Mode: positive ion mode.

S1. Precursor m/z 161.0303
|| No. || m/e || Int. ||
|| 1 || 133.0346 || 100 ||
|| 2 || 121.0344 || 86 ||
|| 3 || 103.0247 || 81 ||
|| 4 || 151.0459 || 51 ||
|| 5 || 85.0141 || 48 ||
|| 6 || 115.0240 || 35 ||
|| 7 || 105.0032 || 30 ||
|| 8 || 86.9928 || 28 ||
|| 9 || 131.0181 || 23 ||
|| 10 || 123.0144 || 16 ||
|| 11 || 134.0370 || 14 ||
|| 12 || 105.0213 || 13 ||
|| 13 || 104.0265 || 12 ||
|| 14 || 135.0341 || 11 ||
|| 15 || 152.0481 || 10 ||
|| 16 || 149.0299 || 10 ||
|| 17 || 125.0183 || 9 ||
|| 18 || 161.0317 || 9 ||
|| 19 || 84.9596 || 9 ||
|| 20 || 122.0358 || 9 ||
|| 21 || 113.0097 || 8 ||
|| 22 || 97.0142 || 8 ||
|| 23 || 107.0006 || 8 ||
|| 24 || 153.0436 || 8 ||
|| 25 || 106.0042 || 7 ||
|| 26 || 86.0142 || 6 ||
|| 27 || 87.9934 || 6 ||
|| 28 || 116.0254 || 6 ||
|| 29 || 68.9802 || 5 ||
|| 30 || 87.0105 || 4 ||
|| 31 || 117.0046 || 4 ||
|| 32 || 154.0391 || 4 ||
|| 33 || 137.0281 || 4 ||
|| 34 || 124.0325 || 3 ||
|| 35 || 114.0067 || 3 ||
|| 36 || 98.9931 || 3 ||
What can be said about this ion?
Likely magnesium adduct ion: MgC4H9O5+. Elutes at 0.2 min.

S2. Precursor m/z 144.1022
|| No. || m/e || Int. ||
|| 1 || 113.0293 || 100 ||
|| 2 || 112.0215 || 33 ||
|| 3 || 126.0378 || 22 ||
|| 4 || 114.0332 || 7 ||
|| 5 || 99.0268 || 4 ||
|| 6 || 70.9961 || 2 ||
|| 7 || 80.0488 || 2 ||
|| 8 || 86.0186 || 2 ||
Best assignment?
The ion is C7H14NO2+. Some main peaks are unassigned, so the spectrum may be mixed. Elutes at 0.5 min.

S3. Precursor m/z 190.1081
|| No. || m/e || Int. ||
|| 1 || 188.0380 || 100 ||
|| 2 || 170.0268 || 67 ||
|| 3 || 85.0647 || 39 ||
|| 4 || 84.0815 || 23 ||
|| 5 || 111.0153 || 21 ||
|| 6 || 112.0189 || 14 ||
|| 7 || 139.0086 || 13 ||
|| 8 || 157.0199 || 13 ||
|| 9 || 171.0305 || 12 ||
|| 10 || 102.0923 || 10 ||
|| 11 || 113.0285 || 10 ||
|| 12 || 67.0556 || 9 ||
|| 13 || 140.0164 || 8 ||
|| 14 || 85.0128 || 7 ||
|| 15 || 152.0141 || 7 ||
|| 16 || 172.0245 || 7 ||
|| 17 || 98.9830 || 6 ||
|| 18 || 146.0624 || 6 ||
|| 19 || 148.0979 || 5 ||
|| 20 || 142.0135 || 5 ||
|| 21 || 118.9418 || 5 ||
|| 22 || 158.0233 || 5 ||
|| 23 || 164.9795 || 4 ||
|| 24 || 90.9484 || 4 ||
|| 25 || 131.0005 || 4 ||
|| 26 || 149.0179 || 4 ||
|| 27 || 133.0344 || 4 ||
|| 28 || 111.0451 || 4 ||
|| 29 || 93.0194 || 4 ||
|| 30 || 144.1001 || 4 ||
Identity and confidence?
The ion is C8H16NO4+. Some main peaks are unassigned, so the spectrum may be mixed. Elutes at 0.5 min.

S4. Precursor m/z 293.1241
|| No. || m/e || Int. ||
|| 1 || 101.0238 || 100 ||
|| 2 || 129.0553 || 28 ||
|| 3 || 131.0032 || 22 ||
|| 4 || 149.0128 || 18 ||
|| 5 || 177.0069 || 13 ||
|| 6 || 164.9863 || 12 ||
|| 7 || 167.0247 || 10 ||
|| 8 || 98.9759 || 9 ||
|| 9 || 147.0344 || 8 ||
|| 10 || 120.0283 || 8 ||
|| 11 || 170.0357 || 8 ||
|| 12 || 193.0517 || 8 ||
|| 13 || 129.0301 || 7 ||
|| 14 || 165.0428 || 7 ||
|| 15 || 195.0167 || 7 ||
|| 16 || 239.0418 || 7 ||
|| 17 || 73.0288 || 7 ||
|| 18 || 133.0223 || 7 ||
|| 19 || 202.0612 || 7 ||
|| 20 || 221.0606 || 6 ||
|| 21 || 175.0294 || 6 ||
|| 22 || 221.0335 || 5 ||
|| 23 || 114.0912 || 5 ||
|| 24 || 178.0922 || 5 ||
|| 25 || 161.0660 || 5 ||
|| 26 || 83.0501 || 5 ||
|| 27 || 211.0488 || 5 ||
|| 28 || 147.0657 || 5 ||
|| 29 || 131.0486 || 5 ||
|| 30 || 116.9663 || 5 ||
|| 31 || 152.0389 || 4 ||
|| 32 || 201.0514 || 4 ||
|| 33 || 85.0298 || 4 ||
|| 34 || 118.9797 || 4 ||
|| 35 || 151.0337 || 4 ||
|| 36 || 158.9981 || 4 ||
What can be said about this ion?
Ion formula probably C12H21O8+. Elutes at 1.0 min.
Annotated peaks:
73.0288: C3H5O2+
83.0501: C5H7O+
101.0238: C4H5O3+ (C8H16O5 lost)
129.0553: C6H9O3+ (C6H12O5 lost)
131.0486: C9H7O+ (C3H14O7 lost)
147.0657: C6H11O4+ (C6H10O4 lost)
Possible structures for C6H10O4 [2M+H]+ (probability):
4-Ethoxy-4-oxobutanoic acid, CCOC(=O)CCC(=O)O: 16%
not listed: 84%

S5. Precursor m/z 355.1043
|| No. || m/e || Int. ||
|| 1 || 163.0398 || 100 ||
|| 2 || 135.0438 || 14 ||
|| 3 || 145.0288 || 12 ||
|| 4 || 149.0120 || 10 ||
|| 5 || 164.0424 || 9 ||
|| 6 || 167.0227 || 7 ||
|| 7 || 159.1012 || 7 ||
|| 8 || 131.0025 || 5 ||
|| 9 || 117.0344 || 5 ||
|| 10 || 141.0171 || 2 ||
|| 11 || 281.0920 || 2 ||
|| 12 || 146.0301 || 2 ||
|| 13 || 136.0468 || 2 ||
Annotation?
Ion formula probably C16H19O9+. Another ion of the same compound would help confirm this. Elutes at 2.1 min.
Annotated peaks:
117.0344: C8H5O+
135.0438: C8H7O2+
145.0288: C9H5O2+
159.1012: C8H15O3+ (C8H4O6 lost)
163.0398: C9H7O3+ (C7H12O6 lost)

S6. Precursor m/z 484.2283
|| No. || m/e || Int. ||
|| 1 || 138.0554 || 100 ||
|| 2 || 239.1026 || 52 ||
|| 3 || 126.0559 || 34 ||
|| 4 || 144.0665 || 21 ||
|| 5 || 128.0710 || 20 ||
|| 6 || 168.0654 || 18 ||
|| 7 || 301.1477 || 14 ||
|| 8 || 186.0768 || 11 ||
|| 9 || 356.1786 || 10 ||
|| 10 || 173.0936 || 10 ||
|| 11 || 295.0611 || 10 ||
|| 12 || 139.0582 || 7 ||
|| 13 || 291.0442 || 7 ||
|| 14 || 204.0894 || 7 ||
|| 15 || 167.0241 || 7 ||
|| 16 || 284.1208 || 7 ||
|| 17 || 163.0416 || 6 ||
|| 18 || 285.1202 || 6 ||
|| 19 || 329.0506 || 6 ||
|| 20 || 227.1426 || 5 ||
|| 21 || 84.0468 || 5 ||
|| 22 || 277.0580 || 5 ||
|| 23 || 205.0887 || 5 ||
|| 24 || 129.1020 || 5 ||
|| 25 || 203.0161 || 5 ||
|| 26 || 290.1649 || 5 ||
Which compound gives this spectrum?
Low-mass fragments fit 144.0665 C6H10NO3+, 126.0559 C6H8NO2+. Elutes at 2.3 min.

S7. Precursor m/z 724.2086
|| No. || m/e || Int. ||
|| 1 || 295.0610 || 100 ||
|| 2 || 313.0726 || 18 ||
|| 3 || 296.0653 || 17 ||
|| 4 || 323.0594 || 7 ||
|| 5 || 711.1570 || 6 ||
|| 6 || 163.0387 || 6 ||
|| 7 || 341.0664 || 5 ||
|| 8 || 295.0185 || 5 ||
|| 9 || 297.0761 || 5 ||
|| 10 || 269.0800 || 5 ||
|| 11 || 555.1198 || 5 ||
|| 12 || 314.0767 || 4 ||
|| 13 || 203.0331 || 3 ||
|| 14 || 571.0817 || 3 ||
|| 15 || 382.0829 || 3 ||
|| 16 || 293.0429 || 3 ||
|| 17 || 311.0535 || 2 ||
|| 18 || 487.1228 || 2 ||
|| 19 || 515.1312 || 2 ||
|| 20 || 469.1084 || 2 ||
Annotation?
Ion C32H38NO18+, likely [M+NH4]+ of C32H34O18; structure open. Elutes at 2.3 min.
Annotated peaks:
163.0387: C9H7O3+
269.0800: C16H13O4+
295.0610: C17H11O5+
297.0761: C17H13O5+
313.0726: C17H13O6+
341.0664: C18H13O7+
555.1198: C20H27O18+ (C12H11N lost)
Possible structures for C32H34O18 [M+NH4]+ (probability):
O=C(OC1CC(O)(C(=O)O)CC(O)C1O)C1=Cc2cc(O)c(O)cc2C(c2ccc(O)c(O)c2)C1C(=O)OC1CC(O)(C(=O)O)CC(O)C1O: 28%
O=C(C=Cc1cc(O)c2c(c1)C(C(=O)OC1CC(O)(C(=O)O)CC(O)C1O)C(c1ccc(O)c(O)c1)O2)OC1CC(O)(C(=O)O)CC(O)C1O: 6%
O=C(C=Cc1ccc(O)c2c1C(C(=O)OC1CC(O)(C(=O)O)CC(O)C1O)C(c1ccc(O)c(O)c1)O2)OC1CC(O)(C(=O)O)CC(O)C1O: 4%
O=C(C=Cc1cc(O)c2c(c1)C(c1ccc(O)c(O)c1)C(C(=O)OC1CC(O)(C(=O)O)CC(O)C1O)O2)OC1CC(O)(C(=O)O)CC(O)C1O: 4%
not listed: 58%

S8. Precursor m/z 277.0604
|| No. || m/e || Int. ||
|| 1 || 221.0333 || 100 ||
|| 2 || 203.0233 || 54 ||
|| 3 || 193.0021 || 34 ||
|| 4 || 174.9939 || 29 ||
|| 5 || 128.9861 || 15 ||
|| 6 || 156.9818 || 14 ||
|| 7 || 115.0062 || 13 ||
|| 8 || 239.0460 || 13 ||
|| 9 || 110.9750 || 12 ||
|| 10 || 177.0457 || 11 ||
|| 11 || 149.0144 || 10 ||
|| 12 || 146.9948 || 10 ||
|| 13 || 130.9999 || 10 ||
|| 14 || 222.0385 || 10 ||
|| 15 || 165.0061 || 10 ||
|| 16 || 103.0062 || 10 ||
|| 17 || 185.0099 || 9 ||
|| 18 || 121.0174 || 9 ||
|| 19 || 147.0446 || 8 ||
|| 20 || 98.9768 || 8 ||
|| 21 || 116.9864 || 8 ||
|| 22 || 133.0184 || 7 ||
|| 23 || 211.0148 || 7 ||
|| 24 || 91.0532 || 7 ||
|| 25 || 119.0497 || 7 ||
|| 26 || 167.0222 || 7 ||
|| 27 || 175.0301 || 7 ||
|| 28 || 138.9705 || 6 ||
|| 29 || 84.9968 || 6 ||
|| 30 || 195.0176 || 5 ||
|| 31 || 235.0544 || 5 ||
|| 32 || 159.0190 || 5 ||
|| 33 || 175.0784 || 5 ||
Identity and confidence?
Reads as metal adduct ion. Elutes at 2.4 min.

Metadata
Source: Malus domestica
Mass spectrometer: maXis
Extract: ethanol-water (9:1)
Method: maXis Impact HD, C18, positive
Material: apple cider
Strain: Fuji
Repository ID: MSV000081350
